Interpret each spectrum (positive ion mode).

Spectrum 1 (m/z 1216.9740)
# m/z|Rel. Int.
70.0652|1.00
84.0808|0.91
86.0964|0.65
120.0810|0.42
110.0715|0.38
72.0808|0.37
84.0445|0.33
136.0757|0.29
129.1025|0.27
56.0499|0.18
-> Low-mass fragments fit 136.0757 C8H10NO+, 129.1025 C6H13N2O+, 120.0810 C8H10N+, 110.0715 C5H8N3+, 86.0964 C5H12N+, 84.0808 C5H10N+, 84.0445 C4H6NO+, 72.0808 C4H10N+, 70.0652 C4H8N+, 56.0499 C3H6N+. No confident formula. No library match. Retention 4.9 min.

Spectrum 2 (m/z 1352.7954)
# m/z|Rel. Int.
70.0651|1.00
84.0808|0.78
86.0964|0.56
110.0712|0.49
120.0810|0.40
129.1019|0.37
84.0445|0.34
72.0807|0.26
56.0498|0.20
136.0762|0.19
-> Low-mass fragments fit 136.0762 C8H10NO+, 129.1019 C6H13N2O+, 120.0810 C8H10N+, 110.0712 C5H8N3+, 86.0964 C5H12N+, 84.0808 C5H10N+, 84.0445 C4H6NO+, 72.0807 C4H10N+, 70.0651 C4H8N+, 56.0498 C3H6N+. No confident formula. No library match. Retention 4.9 min.

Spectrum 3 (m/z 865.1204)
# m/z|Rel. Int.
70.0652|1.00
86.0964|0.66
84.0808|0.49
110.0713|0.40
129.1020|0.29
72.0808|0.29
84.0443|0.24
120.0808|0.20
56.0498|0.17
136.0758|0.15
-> Low-mass fragments fit 136.0758 C8H10NO+, 129.1020 C6H13N2O+, 120.0808 C8H10N+, 110.0713 C5H8N3+, 86.0964 C5H12N+, 84.0808 C5H10N+, 84.0443 C4H6NO+, 72.0808 C4H10N+, 70.0652 C4H8N+, 56.0498 C3H6N+. No confident formula. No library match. Retention 4.8 min.

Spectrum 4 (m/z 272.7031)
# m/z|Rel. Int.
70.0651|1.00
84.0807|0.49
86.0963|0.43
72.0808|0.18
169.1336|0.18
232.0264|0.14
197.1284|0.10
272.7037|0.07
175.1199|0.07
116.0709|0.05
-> Low-mass fragments fit 72.0808 C4H10N+, 70.0651 C4H8N+. No confident formula. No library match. Retention 1.0 min.

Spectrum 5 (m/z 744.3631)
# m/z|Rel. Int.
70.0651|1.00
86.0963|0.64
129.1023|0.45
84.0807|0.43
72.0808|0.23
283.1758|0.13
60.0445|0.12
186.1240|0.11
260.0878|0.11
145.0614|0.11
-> Low-mass fragments fit 129.1023 C6H13N2O+, 86.0963 C5H12N+, 84.0807 C5H10N+, 72.0808 C4H10N+, 70.0651 C4H8N+, 60.0445 C2H6NO+. Tentative formulas, best first: C37H54N5O9S+ (score 0.10, explains 92%). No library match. Retention 4.3 min.

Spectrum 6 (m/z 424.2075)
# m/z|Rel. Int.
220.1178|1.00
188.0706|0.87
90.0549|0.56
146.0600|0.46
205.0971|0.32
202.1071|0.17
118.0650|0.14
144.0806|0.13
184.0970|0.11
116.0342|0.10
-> Low-mass fragments fit 144.0806 C10H10N+, 118.0650 C8H8N+, 116.0342 C4H6NO3+, 90.0549 C3H8NO2+. Tentative formulas, best first: C20H30N3O7+ (score 0.50, explains 94%). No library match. Retention 2.4 min.

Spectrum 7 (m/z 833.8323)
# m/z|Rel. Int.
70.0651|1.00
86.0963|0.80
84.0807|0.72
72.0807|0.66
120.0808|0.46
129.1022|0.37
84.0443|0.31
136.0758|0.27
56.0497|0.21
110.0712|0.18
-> Low-mass fragments fit 136.0758 C8H10NO+, 129.1022 C6H13N2O+, 120.0808 C8H10N+, 110.0712 C5H8N3+, 86.0963 C5H12N+, 84.0807 C5H10N+, 84.0443 C4H6NO+, 72.0807 C4H10N+, 70.0651 C4H8N+, 56.0497 C3H6N+. No confident formula. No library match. Retention 4.9 min.

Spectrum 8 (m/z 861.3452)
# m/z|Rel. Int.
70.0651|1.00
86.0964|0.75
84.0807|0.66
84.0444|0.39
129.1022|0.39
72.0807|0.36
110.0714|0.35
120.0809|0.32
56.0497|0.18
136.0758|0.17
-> Low-mass fragments fit 136.0758 C8H10NO+, 129.1022 C6H13N2O+, 120.0809 C8H10N+, 110.0714 C5H8N3+, 86.0964 C5H12N+, 84.0807 C5H10N+, 84.0444 C4H6NO+, 72.0807 C4H10N+, 70.0651 C4H8N+, 56.0497 C3H6N+. No confident formula. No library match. Retention 4.8 min.

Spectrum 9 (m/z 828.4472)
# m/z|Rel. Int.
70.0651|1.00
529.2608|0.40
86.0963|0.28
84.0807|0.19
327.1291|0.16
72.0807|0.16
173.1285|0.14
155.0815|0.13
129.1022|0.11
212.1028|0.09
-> Low-mass fragments fit 173.1285 C8H17N2O2+, 155.0815 C7H11N2O2+, 129.1022 C6H13N2O+, 86.0963 C5H12N+, 84.0807 C5H10N+, 72.0807 C4H10N+, 70.0651 C4H8N+. No confident formula. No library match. Retention 4.0 min.

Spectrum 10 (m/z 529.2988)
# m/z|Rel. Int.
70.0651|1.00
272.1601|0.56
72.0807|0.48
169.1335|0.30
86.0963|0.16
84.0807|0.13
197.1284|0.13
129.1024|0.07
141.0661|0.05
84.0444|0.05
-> Low-mass fragments fit 169.1335 C9H17N2O+, 129.1024 C6H13N2O+, 86.0963 C5H12N+, 84.0807 C5H10N+, 72.0807 C4H10N+, 70.0651 C4H8N+. No confident formula. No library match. Retention 3.5 min.

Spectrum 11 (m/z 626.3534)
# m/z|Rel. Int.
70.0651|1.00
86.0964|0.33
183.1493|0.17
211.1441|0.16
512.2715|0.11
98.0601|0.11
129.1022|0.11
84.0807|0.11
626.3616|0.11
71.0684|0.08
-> Low-mass fragments fit 129.1022 C6H13N2O+, 98.0601 C5H8NO+, 86.0964 C5H12N+, 84.0807 C5H10N+, 70.0651 C4H8N+. No confident formula. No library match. Retention 4.0 min.

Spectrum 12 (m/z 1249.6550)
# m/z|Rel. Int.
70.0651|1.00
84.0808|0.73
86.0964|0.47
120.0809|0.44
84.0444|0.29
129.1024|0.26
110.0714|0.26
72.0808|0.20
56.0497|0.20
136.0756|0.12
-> Low-mass fragments fit 136.0756 C8H10NO+, 129.1024 C6H13N2O+, 120.0809 C8H10N+, 110.0714 C5H8N3+, 86.0964 C5H12N+, 84.0808 C5H10N+, 84.0444 C4H6NO+, 72.0808 C4H10N+, 70.0651 C4H8N+, 56.0497 C3H6N+. No confident formula. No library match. Retention 4.9 min.

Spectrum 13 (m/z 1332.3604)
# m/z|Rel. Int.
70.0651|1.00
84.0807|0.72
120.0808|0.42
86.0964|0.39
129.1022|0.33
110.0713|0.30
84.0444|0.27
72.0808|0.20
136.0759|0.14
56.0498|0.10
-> Low-mass fragments fit 136.0759 C8H10NO+, 129.1022 C6H13N2O+, 120.0808 C8H10N+, 110.0713 C5H8N3+, 86.0964 C5H12N+, 84.0807 C5H10N+, 84.0444 C4H6NO+, 72.0808 C4H10N+, 70.0651 C4H8N+, 56.0498 C3H6N+. No confident formula. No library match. Retention 4.9 min.

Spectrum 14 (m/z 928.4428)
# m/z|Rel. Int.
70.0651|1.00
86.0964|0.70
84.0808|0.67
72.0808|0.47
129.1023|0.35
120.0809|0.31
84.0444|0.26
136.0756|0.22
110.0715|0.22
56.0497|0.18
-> Low-mass fragments fit 136.0756 C8H10NO+, 129.1023 C6H13N2O+, 120.0809 C8H10N+, 110.0715 C5H8N3+, 86.0964 C5H12N+, 84.0808 C5H10N+, 84.0444 C4H6NO+, 72.0808 C4H10N+, 70.0651 C4H8N+, 56.0497 C3H6N+. No confident formula. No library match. Retention 4.9 min.

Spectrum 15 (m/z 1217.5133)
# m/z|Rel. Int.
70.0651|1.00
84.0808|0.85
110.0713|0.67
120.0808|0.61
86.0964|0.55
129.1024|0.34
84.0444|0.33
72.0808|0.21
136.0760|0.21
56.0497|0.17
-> Low-mass fragments fit 136.0760 C8H10NO+, 129.1024 C6H13N2O+, 120.0808 C8H10N+, 110.0713 C5H8N3+, 86.0964 C5H12N+, 84.0808 C5H10N+, 84.0444 C4H6NO+, 72.0808 C4H10N+, 70.0651 C4H8N+, 56.0497 C3H6N+. No confident formula. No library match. Retention 4.7 min.

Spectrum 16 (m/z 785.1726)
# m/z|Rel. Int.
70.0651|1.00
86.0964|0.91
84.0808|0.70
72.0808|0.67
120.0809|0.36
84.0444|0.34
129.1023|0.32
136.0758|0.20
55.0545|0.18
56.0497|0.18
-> Low-mass fragments fit 136.0758 C8H10NO+, 129.1023 C6H13N2O+, 120.0809 C8H10N+, 86.0964 C5H12N+, 84.0808 C5H10N+, 84.0444 C4H6NO+, 72.0808 C4H10N+, 70.0651 C4H8N+, 56.0497 C3H6N+, 55.0545 C4H7+. No confident formula. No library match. Retention 4.9 min.

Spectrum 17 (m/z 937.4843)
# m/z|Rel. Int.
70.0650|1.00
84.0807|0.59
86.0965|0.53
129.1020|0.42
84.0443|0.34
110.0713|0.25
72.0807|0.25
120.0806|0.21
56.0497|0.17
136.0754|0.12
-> Low-mass fragments fit 136.0754 C8H10NO+, 129.1020 C6H13N2O+, 120.0806 C8H10N+, 110.0713 C5H8N3+, 86.0965 C5H12N+, 84.0807 C5H10N+, 84.0443 C4H6NO+, 72.0807 C4H10N+, 70.0650 C4H8N+, 56.0497 C3H6N+. No confident formula. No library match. Retention 4.8 min.

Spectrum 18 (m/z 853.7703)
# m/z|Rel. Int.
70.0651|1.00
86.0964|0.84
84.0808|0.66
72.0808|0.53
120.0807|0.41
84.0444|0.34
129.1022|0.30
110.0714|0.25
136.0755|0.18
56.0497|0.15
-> Low-mass fragments fit 136.0755 C8H10NO+, 129.1022 C6H13N2O+, 120.0807 C8H10N+, 110.0714 C5H8N3+, 86.0964 C5H12N+, 84.0808 C5H10N+, 84.0444 C4H6NO+, 72.0808 C4H10N+, 70.0651 C4H8N+, 56.0497 C3H6N+. No confident formula. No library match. Retention 4.9 min.

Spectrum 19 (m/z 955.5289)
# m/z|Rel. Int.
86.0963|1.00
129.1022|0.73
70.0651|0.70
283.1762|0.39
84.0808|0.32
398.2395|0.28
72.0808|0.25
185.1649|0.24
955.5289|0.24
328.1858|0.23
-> Low-mass fragments fit 129.1022 C6H13N2O+, 86.0963 C5H12N+, 84.0808 C5H10N+, 72.0808 C4H10N+, 70.0651 C4H8N+. No confident formula. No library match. Retention 3.9 min.

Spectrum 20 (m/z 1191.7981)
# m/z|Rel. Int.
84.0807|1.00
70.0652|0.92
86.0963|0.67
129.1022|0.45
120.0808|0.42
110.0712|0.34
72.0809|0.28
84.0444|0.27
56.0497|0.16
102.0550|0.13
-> Low-mass fragments fit 129.1022 C6H13N2O+, 120.0808 C8H10N+, 110.0712 C5H8N3+, 102.0550 C4H8NO2+, 86.0963 C5H12N+, 84.0807 C5H10N+, 84.0444 C4H6NO+, 72.0809 C4H10N+, 70.0652 C4H8N+, 56.0497 C3H6N+. No confident formula. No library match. Retention 4.9 min.

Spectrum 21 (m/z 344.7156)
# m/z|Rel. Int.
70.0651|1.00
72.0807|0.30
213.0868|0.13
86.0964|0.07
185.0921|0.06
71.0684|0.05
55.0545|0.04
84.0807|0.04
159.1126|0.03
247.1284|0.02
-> Low-mass fragments fit 86.0964 C5H12N+, 72.0807 C4H10N+, 70.0651 C4H8N+. No confident formula. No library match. Retention 3.4 min.

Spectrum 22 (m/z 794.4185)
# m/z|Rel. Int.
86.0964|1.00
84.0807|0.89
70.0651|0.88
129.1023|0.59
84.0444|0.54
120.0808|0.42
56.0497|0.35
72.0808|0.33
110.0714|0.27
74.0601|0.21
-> Low-mass fragments fit 129.1023 C6H13N2O+, 120.0808 C8H10N+, 110.0714 C5H8N3+, 86.0964 C5H12N+, 84.0807 C5H10N+, 84.0444 C4H6NO+, 74.0601 C3H8NO+, 72.0808 C4H10N+, 70.0651 C4H8N+, 56.0497 C3H6N+. No confident formula. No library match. Retention 4.9 min.

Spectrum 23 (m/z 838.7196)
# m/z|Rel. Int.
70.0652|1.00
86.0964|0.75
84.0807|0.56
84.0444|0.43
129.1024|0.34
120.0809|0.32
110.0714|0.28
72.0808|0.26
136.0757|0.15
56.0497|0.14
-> Low-mass fragments fit 136.0757 C8H10NO+, 129.1024 C6H13N2O+, 120.0809 C8H10N+, 110.0714 C5H8N3+, 86.0964 C5H12N+, 84.0807 C5H10N+, 84.0444 C4H6NO+, 72.0808 C4H10N+, 70.0652 C4H8N+, 56.0497 C3H6N+. No confident formula. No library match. Retention 4.8 min.

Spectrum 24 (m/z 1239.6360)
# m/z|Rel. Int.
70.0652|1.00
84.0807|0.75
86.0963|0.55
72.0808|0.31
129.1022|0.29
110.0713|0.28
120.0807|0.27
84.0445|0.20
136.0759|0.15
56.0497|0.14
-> Low-mass fragments fit 136.0759 C8H10NO+, 129.1022 C6H13N2O+, 120.0807 C8H10N+, 110.0713 C5H8N3+, 86.0963 C5H12N+, 84.0807 C5H10N+, 84.0445 C4H6NO+, 72.0808 C4H10N+, 70.0652 C4H8N+, 56.0497 C3H6N+. No confident formula. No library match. Retention 4.9 min.

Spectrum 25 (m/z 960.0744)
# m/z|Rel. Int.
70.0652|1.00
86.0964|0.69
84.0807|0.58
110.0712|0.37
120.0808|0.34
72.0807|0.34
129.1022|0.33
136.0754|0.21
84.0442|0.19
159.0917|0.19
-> Low-mass fragments fit 159.0917 C10H11N2+, 136.0754 C8H10NO+, 129.1022 C6H13N2O+, 120.0808 C8H10N+, 110.0712 C5H8N3+, 86.0964 C5H12N+, 84.0807 C5H10N+, 84.0442 C4H6NO+, 72.0807 C4H10N+, 70.0652 C4H8N+. No confident formula. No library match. Retention 5.0 min.

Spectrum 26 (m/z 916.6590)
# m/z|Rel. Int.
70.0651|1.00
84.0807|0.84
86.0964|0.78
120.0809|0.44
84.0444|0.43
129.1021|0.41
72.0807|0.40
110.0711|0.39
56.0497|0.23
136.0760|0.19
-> Low-mass fragments fit 136.0760 C8H10NO+, 129.1021 C6H13N2O+, 120.0809 C8H10N+, 110.0711 C5H8N3+, 86.0964 C5H12N+, 84.0807 C5H10N+, 84.0444 C4H6NO+, 72.0807 C4H10N+, 70.0651 C4H8N+, 56.0497 C3H6N+. No confident formula. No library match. Retention 5.0 min.

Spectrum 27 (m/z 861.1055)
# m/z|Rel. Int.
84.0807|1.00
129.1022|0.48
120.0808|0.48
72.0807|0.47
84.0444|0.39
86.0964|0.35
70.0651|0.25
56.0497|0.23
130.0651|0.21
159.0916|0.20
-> Low-mass fragments fit 159.0916 C10H11N2+, 130.0651 C9H8N+, 129.1022 C6H13N2O+, 120.0808 C8H10N+, 86.0964 C5H12N+, 84.0807 C5H10N+, 84.0444 C4H6NO+, 72.0807 C4H10N+, 70.0651 C4H8N+, 56.0497 C3H6N+. No confident formula. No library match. Retention 4.4 min.

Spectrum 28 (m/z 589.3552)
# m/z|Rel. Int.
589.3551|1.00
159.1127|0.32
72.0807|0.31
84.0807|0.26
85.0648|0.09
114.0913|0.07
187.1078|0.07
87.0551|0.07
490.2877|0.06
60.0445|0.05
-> Best ion formula, uncertain: C26H49N6O9+. This ion alone may not settle the call. (p = 0.84). Retention 2.2 min.
Fragment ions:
60.0445 C2H6NO+
72.0807 C4H10N+
84.0807 C5H10N+
85.0648 C5H9O+
87.0551 C3H7N2O+
114.0913 C6H12NO+
159.1127 C7H15N2O2+
187.1078 C8H15N2O3+
490.2877 C21H40N5O8+ (C5H9NO lost)
589.3551 precursor

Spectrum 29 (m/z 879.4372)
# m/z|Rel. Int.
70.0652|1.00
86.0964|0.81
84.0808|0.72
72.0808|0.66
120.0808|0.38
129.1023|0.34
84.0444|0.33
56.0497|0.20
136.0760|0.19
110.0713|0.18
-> Low-mass fragments fit 136.0760 C8H10NO+, 129.1023 C6H13N2O+, 120.0808 C8H10N+, 110.0713 C5H8N3+, 86.0964 C5H12N+, 84.0808 C5H10N+, 84.0444 C4H6NO+, 72.0808 C4H10N+, 70.0652 C4H8N+, 56.0497 C3H6N+. No confident formula. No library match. Retention 4.9 min.

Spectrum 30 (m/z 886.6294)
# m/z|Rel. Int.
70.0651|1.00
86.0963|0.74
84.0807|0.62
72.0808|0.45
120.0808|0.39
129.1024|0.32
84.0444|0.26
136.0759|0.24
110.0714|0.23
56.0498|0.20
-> Low-mass fragments fit 136.0759 C8H10NO+, 129.1024 C6H13N2O+, 120.0808 C8H10N+, 110.0714 C5H8N3+, 86.0963 C5H12N+, 84.0807 C5H10N+, 84.0444 C4H6NO+, 72.0808 C4H10N+, 70.0651 C4H8N+, 56.0498 C3H6N+. No confident formula. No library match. Retention 5.0 min.

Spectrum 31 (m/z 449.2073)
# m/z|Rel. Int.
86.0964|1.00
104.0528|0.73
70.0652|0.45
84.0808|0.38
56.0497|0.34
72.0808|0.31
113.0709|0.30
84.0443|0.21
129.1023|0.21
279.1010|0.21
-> Low-mass fragments fit 129.1023 C6H13N2O+, 113.0709 C5H9N2O+, 86.0964 C5H12N+, 84.0808 C5H10N+, 84.0443 C4H6NO+, 72.0808 C4H10N+, 70.0652 C4H8N+, 56.0497 C3H6N+. No confident formula. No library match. Retention 3.5 min.

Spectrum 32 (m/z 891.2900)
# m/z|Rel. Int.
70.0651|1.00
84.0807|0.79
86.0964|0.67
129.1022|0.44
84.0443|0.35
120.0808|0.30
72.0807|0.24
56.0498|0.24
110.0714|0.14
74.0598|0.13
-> Low-mass fragments fit 129.1022 C6H13N2O+, 120.0808 C8H10N+, 110.0714 C5H8N3+, 86.0964 C5H12N+, 84.0807 C5H10N+, 84.0443 C4H6NO+, 74.0598 C3H8NO+, 72.0807 C4H10N+, 70.0651 C4H8N+, 56.0498 C3H6N+. No confident formula. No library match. Retention 4.6 min.

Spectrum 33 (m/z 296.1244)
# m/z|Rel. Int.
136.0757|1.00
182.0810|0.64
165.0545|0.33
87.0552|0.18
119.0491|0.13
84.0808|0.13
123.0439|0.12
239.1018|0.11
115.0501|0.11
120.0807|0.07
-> Tentatively Gly-Gly-Tyr, NCC(=O)NCC(=O)NC(Cc1ccc(O)cc1)C(=O)O or a related isomer (C13H17N3O5, [M+H]+). (p = 0.70). Retention 1.1 min.
Fragment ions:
84.0808 C5H10N+
87.0552 C3H7N2O+
115.0501 C4H7N2O2+
119.0491 C8H7O+
120.0807 C8H10N+
123.0439 C7H7O2+
136.0757 C8H10NO+
165.0545 C9H9O3+
182.0810 C9H12NO3+
239.1018 C11H15N2O4+ (C2H3NO lost)
Structure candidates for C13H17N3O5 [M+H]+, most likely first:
Gly-Gly-Tyr, NCC(=O)NCC(=O)NC(Cc1ccc(O)cc1)C(=O)O 70%
none of these 30%

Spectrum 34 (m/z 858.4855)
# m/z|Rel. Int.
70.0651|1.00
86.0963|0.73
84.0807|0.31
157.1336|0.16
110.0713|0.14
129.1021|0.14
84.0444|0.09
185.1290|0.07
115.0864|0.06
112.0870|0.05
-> Low-mass fragments fit 157.1336 C8H17N2O+, 129.1021 C6H13N2O+, 115.0864 C5H11N2O+, 112.0870 C5H10N3+, 110.0713 C5H8N3+, 86.0963 C5H12N+, 84.0807 C5H10N+, 84.0444 C4H6NO+, 70.0651 C4H8N+. No confident formula. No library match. Retention 4.5 min.

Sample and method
Organism or sample type: Mus musculus
Instrument: Q Exactive
Preparation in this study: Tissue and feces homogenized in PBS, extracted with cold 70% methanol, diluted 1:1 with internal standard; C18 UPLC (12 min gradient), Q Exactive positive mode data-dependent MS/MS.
This injection: material: ileum; extract: 70% methanol
Study: BAAT knockout mouse metabolome
